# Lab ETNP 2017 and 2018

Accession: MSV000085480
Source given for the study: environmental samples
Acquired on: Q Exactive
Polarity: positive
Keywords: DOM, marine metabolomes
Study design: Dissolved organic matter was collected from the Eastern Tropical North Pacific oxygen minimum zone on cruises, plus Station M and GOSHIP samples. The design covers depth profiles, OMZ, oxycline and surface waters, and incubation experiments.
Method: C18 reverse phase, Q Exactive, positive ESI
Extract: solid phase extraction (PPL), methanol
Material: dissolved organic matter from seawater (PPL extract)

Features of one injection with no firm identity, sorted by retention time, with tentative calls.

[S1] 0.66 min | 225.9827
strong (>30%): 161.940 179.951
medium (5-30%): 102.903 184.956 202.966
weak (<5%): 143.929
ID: Reads as inorganic or metal-containing ion. Estimated probability 0.80.

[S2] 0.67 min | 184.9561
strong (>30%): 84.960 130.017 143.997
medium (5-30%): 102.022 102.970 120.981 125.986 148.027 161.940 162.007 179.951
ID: Reads as inorganic or metal-containing ion. Estimated probability 0.80.

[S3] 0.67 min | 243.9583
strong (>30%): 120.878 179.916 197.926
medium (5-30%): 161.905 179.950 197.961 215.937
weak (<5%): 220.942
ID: Reads as inorganic or metal-containing ion. Estimated probability 0.80.

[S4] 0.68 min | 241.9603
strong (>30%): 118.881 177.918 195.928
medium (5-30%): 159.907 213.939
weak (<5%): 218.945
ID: Reads as inorganic or metal-containing ion. Estimated probability 0.80.

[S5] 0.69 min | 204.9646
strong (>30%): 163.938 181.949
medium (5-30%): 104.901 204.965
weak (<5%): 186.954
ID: Reads as inorganic or metal-containing ion. Estimated probability 0.80.

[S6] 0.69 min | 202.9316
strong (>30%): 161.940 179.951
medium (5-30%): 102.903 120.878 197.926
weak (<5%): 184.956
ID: Reads as inorganic or metal-containing ion. Estimated probability 0.80.

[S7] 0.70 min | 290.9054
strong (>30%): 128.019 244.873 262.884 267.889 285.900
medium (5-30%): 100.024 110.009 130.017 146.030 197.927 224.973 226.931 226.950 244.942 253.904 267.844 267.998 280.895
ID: Reads as inorganic or metal-containing ion. Estimated probability 0.80.

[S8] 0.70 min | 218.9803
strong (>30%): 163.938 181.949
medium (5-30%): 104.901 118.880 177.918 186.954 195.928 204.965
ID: Reads as inorganic or metal-containing ion. Estimated probability 0.65.

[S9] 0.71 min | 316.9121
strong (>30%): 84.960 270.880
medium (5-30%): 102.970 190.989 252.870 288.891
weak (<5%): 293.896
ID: Reads as inorganic or metal-containing ion. Estimated probability 0.65.

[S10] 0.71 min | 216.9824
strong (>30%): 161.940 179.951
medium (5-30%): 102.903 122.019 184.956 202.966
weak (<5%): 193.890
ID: Reads as inorganic or metal-containing ion. Estimated probability 0.65.

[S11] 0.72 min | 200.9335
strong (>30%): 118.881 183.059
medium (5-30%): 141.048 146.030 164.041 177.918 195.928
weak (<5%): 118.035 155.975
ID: Reads as inorganic or metal-containing ion. A better scan would help confirm this. Estimated probability 0.78.

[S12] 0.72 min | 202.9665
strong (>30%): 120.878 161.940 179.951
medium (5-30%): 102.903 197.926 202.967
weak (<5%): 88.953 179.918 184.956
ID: Reads as inorganic or metal-containing ion. Estimated probability 0.80.

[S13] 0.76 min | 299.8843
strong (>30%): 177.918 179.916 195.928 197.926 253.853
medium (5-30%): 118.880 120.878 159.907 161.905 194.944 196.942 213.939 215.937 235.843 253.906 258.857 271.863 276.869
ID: Reads as inorganic or metal-containing ion. Estimated probability 0.80.

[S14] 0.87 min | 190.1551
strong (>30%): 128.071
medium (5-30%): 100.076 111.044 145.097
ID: Precursor loses C2H7N to 145.097. Low-mass fragments fit 145.097 C6H13N2O2+, 100.076 C5H10NO+.

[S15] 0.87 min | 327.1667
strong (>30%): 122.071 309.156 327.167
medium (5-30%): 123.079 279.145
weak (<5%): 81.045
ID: Tentative composition C14H23N4O5+. Estimated probability 0.54.
Assigned peaks: 327.167 = precursor; 309.156 = C14H21N4O4+; 279.145 = C13H19N4O3+; 123.079 = C6H9N3+•; 122.071 = C6H8N3+; 81.045 = C4H5N2+

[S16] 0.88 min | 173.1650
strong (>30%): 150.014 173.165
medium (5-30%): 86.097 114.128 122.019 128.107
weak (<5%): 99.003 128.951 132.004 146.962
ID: C9H21N2O+; most likely C9H20N2O as [M+H]+. No structure assigned.

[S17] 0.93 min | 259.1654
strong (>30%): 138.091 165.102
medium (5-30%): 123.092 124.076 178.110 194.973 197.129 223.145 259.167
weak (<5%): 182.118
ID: Tentative composition C12H23N2O4+. Estimated probability 0.64.
Assigned peaks: 259.167 = precursor; 223.145 = C12H19N2O2+; 197.129 = C10H17N2O2+; 182.118 = C10H16NO2+; 165.102 = C9H13N2O+; 138.091 = C8H12NO+; 124.076 = C7H10NO+; 123.092 = C7H11N2+

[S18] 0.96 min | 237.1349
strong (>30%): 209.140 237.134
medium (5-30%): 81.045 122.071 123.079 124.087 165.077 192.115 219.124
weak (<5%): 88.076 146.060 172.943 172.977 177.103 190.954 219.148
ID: C11H17N4O2+; most likely C11H16N4O2 as [M+H]+. No structure assigned. A better scan would help confirm this. Estimated probability 0.81.
Chance of each structure for C11H16N4O2 [M+H]+: CC(=O)C(C)N(C=O)Cc1cnc(C)nc1N (in silico) 13%; CC(=CCO)N(C=O)Cc1cnc(C)nc1N (in silico) 4%; something else 83%
Assigned peaks: 237.134 = precursor; 219.124 = C11H15N4O+; 209.140 = C10H17N4O+; 177.103 = C10H13N2O+; 165.077 = C7H9N4O+; 146.060 = C9H8NO+; 124.087 = C6H10N3+; 123.079 = C6H9N3+•; 122.071 = C6H8N3+; 88.076 = C4H10NO+; 81.045 = C4H5N2+

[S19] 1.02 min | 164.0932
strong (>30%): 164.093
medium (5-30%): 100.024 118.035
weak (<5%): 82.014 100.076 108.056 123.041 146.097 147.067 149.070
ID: The ion is C7H10N5+.

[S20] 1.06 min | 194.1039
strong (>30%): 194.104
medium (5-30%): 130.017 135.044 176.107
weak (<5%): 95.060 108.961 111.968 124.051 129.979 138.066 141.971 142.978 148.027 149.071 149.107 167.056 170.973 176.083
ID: The ion is C8H12N5O+. A better scan would help confirm this.

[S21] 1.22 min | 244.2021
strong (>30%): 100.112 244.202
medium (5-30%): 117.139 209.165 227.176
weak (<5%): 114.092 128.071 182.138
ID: Tentatively N'-(6-aminohexyl)hexanediamide, NCCCCCCNC(=O)CCCCC(N)=O (C12H25N3O2, [M+H]+). Estimated probability 0.52.
Chance of each structure for C12H25N3O2 [M+H]+: N'-(6-aminohexyl)hexanediamide, NCCCCCCNC(=O)CCCCC(N)=O 52%; something else 48%
Assigned peaks: 244.202 = precursor; 227.176 = C12H23N2O2+; 209.165 = C12H21N2O+; 128.071 = C6H10NO2+; 117.139 = C6H17N2+; 114.092 = C6H12NO+; 100.112 = C6H14N+

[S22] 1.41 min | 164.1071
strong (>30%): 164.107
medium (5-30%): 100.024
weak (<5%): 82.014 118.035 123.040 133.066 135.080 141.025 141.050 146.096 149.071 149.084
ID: C10H14NO+; most likely C10H13NO as [M+H]+. No structure assigned.

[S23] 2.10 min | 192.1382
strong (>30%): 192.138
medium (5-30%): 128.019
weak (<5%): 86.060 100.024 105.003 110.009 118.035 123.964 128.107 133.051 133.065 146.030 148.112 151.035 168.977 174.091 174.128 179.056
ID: Tentative composition C12H18NO+.

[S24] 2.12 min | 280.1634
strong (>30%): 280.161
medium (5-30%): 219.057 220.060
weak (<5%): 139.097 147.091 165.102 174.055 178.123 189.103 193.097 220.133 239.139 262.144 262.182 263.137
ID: Low-mass fragments fit 147.091 C9H11N2+.

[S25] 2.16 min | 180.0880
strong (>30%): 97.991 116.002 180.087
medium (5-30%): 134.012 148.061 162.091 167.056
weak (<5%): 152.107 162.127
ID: Tentative composition C7H10N5O+. The call may need more than this one scan. Much of the strong signal is not assigned to this ion.
